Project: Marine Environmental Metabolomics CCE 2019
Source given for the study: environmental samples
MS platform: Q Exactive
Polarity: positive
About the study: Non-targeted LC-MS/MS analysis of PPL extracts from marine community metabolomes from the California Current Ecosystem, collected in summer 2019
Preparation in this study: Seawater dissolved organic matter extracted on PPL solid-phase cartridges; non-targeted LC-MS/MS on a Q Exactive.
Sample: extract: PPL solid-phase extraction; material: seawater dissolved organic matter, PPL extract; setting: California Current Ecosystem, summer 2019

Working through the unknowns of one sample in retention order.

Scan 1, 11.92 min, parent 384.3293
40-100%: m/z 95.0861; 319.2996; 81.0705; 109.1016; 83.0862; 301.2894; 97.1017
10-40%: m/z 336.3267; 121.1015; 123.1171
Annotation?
C23H46NOS+; most likely C23H45NOS as [M+H]+. No structure assigned.
Assigned peaks: 81.0705 = C6H9+ | 83.0862 = C6H11+ | 95.0861 = C7H11+ | 97.1017 = C7H13+ | 109.1016 = C8H13+ | 121.1015 = C9H13+ | 123.1171 = C9H15+ | 301.2894 = C22H37+ (loss of CH9NOS) | 319.2996 = C22H39O+ (loss of CH7NS) | 336.3267 = C22H42NO+ (loss of CH4S)

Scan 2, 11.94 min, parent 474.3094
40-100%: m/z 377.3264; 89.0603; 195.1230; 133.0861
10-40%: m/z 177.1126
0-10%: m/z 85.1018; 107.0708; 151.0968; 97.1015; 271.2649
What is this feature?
[M+NH4]+ of C21H44O8S; a weak lead is CCCCCCCCCCCCCOCCOCCOCCOCCOS(=O)(=O)O or something close to it. Likely class: Organic sulfuric acids and derivatives.
Assigned peaks: 85.1018 = C6H13+ | 89.0603 = C4H9O2+ | 107.0708 = C4H11O3+ | 133.0861 = C6H13O3+ | 151.0968 = C6H15O4+ | 177.1126 = C8H17O4+ | 195.1230 = C8H19O5+ | 377.3264 = C21H45O5+ (loss of H3NO3S)
Possible structures for C21H44O8S [M+NH4]+ (probability): CCCCCCCCCCCCCOCCOCCOCCOCCOS(=O)(=O)O (63%) | not listed (37%)

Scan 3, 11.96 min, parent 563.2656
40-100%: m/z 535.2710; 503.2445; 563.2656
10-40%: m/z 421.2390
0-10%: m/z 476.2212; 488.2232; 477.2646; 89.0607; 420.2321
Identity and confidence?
Ion formula probably C34H35N4O4+. Likely class: Tetrapyrroles and derivatives.
Assigned peaks: 488.2232 = C33H30NO3+ (loss of CH5N3O) | 503.2445 = C32H31N4O2+ (loss of C2H4O2) | 535.2710 = C33H35N4O3+ (loss of CO) | 563.2656 = C34H35N4O4+ precursor
Possible structures for C34H34N4O4 [M+H]+ (probability): C=CC1=C(C)c2cc3[nH]c(cc4nc(cc5[nH]c(cc1n2)c(C)c5CCC(=O)O)C(CCOC=O)=C4C)c(C)c3C=C (20%) | not listed (80%)

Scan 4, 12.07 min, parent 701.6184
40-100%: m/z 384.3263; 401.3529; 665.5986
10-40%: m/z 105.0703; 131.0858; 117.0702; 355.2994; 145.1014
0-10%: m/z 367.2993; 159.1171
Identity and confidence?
[M+H]+ of C44H80N2O4; a weak lead is CCCCCCC(O)CCCCCCCCCCC(=O)NCc1cccc(CNC(=O)CCCCCCCCCCC(O)CCCCCC)c1 or something close to it. Likely class: Fatty Acyls.
Assigned peaks: 105.0703 = C8H9+ | 117.0702 = C9H9+ | 131.0858 = C10H11+ | 145.1014 = C11H13+ | 159.1171 = C12H15+ | 355.2994 = C25H39O+ | 384.3263 = C26H42NO+ | 401.3529 = C26H45N2O+ | 665.5986 = C44H77N2O2+ (loss of 2 H2O)
Possible structures for C44H80N2O4 [M+H]+ (probability): CCCCCCC(O)CCCCCCCCCCC(=O)NCc1cccc(CNC(=O)CCCCCCCCCCC(O)CCCCCC)c1 (53%) | not listed (47%)

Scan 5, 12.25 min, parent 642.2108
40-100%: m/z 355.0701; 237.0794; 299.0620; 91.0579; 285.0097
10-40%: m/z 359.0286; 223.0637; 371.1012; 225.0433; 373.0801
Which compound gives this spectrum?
Likely siloxane background ion.

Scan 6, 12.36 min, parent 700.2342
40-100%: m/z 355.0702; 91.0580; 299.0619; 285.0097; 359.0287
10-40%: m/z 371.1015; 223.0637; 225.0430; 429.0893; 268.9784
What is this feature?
Likely siloxane background ion.

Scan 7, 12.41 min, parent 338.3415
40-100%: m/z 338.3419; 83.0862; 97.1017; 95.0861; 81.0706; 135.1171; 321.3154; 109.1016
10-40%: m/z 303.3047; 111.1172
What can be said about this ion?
C22H44NO+; most likely C22H43NO as [M+H]+. No structure assigned. Likely class: Fatty Acyls.
Assigned peaks: 81.0706 = C6H9+ | 83.0862 = C6H11+ | 95.0861 = C7H11+ | 97.1017 = C7H13+ | 109.1016 = C8H13+ | 111.1172 = C8H15+ | 135.1171 = C10H15+ | 303.3047 = C22H39+ (loss of H2O + NH3) | 321.3154 = C22H41O+ (loss of NH3) | 338.3419 = C22H44NO+ precursor

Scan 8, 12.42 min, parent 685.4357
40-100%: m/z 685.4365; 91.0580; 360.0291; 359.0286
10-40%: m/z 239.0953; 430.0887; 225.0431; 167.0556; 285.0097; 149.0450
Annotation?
Likely siloxane background ion. This scan alone may not settle the call.

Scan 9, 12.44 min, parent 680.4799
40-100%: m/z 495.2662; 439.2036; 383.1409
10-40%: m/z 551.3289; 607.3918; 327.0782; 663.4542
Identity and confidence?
[M+NH4]+ of C42H63O4P, probably Tris(2,4-di-tert-butylphenyl)phosphate, CC(C)(C)c1ccc(OP(=O)(Oc2ccc(C(C)(C)C)cc2C(C)(C)C)Oc2ccc(C(C)(C)C)cc2C(C)(C)C)c(C(C)(C)C)c1. Likely class: Organic phosphoric acids and derivatives.
Assigned peaks: 327.0782 = C18H16O4P+ | 383.1409 = C22H24O4P+ | 439.2036 = C26H32O4P+ | 495.2662 = C30H40O4P+ | 551.3289 = C34H48O4P+ | 607.3918 = C38H56O4P+ (loss of C4H11N) | 663.4542 = C42H64O4P+ (loss of NH3)
Possible structures for C42H63O4P [M+NH4]+ (probability): Tris(2,4-di-tert-butylphenyl)phosphate, CC(C)(C)c1ccc(OP(=O)(Oc2ccc(C(C)(C)C)cc2C(C)(C)C)Oc2ccc(C(C)(C)C)cc2C(C)(C)C)c(C(C)(C)C)c1 (84%) | not listed (16%)

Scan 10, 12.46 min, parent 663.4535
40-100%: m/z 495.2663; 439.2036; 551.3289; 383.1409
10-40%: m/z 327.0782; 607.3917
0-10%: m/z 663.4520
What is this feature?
Formula candidates: C42H64O4P+ (97% of fragment height); C44H59N2O3+ (100% of fragment height). Top candidate: [M+H]+ of C42H63O4P. Under C42H64O4P+: fragments: 607.3917 C38H56O4P+, 551.3289 C34H48O4P+, 495.2663 C30H40O4P+, 439.2036 C26H32O4P+, 383.1409 C22H24O4P+, 327.0782 C18H16O4P+. Mass differences fit C4H8 to 607.3917.

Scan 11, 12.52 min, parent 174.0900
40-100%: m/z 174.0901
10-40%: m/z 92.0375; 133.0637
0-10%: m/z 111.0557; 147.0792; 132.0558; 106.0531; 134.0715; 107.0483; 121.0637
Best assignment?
Mass differences fit HCN to 147.0792. Fragments with one fitting formula: 134.0715 C7H8N3+, 132.0558 C7H6N3+.

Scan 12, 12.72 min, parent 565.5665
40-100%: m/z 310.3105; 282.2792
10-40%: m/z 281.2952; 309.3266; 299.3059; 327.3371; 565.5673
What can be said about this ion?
[M+H]+ of C36H72N2O2; probably N-[2-(hexadecanoylamino)ethyl]octadecanamide, CCCCCCCCCCCCCCCCCC(=O)NCCNC(=O)CCCCCCCCCCCCCCC or a near isomer.
Assigned peaks: 281.2952 = C18H37N2+ | 282.2792 = C18H36NO+ | 299.3059 = C18H39N2O+ | 309.3266 = C20H41N2+ | 310.3105 = C20H40NO+ | 327.3371 = C20H43N2O+ | 565.5673 = C36H73N2O2+ precursor
Possible structures for C36H72N2O2 [M+H]+ (probability): N-[2-(hexadecanoylamino)ethyl]octadecanamide, CCCCCCCCCCCCCCCCCC(=O)NCCNC(=O)CCCCCCCCCCCCCCC (73%) | not listed (27%)

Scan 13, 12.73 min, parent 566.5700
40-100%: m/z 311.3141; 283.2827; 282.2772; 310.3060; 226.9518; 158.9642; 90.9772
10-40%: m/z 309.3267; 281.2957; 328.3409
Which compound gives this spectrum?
The ion is C36H73N2O2+. The selected precursor is its M+1 isotope peak.

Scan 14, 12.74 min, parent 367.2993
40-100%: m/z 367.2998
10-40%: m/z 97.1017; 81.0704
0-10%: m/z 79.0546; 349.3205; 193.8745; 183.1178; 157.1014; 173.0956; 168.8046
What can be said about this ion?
Ion formula probably C26H39O+.
Assigned peaks: 79.0546 = C6H7+ | 81.0704 = C6H9+ | 97.1017 = C7H13+ | 157.1014 = C12H13+ | 183.1178 = C14H15+ | 367.2998 = C26H39O+ precursor
Possible structures for C26H38O [M+H]+ (probability): 24nor-cholesta-1,4,22-trien-3-one, CC(C)C=CC(C)C1CCC2C3CCC4=CC(=O)C=CC4(C)C3CCC12C (39%) | not listed (61%)

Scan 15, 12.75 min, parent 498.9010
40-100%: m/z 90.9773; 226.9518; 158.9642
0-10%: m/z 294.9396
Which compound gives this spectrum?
Reads as salt cluster ion (C7H3O10F6Na6+).
